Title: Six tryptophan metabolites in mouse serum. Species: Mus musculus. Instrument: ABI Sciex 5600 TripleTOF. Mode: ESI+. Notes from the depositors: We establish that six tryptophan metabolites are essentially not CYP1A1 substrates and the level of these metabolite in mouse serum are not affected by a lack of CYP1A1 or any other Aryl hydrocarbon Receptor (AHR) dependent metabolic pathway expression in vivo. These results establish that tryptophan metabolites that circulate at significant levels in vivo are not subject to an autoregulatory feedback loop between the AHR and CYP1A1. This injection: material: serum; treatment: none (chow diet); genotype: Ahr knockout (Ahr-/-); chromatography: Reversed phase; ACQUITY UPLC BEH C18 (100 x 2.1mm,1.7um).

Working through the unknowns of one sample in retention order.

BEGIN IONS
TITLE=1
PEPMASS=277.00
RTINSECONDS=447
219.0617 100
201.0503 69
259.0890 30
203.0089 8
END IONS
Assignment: Likely inorganic or metal-containing ion. A better scan would help confirm this.

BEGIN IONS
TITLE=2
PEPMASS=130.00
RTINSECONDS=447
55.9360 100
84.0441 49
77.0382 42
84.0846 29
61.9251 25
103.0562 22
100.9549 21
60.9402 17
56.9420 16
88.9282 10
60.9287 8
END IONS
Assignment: Likely inorganic or metal-containing ion. A better scan would help confirm this.

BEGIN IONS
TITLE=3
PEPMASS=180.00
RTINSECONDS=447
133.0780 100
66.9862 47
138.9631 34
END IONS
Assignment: Likely inorganic or metal-containing ion. A better scan would help confirm this.
